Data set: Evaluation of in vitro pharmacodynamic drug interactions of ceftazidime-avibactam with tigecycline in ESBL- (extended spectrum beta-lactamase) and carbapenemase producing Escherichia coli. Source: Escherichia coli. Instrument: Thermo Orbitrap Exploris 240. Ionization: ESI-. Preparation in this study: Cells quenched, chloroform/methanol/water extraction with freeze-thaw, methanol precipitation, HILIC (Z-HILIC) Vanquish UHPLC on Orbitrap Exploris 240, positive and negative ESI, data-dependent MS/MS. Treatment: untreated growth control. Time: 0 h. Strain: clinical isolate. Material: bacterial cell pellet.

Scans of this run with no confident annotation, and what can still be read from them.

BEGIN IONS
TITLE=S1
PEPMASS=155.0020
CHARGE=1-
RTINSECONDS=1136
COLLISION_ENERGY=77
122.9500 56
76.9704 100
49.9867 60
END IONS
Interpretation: Tentative composition C3H7O5S-.

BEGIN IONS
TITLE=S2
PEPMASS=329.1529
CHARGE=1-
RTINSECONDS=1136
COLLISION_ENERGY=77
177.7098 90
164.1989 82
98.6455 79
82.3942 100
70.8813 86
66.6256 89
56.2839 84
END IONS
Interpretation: Tentative composition C17H26ClO4-. A better scan would help confirm this. Some main peaks are unassigned, so the spectrum may be mixed.

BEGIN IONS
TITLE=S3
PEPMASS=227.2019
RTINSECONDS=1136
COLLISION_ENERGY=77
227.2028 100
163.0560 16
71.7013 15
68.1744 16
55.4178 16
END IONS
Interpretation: The ion is C14H27O2-. A better scan would help confirm this.

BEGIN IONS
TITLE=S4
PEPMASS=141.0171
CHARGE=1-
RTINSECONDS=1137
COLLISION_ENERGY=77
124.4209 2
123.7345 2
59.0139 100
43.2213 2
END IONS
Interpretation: Tentative composition C4H6NaO4-. This ion alone may not settle the call.
Fragment ions: 59.0139 = C2H3O2- (C2H3NaO2 lost)

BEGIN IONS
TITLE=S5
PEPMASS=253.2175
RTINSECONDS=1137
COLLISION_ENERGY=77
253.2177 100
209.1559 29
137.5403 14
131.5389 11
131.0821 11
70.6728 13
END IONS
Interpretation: The ion is C16H29O2-. A better scan would help confirm this.

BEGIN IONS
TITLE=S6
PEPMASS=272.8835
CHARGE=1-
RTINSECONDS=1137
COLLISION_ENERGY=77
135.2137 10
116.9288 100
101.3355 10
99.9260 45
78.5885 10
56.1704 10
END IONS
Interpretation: Reads as inorganic or metal-containing ion. A better scan would help confirm this.

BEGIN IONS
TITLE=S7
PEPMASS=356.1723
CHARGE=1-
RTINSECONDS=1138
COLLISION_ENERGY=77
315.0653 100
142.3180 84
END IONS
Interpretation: Tentative composition C17H26NO7-. A better scan would help confirm this. Some main peaks are unassigned, so the spectrum may be mixed.

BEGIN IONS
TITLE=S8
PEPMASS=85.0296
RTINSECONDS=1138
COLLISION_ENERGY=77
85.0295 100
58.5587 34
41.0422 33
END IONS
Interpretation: The ion is C4H5O2-. A better scan would help confirm this.
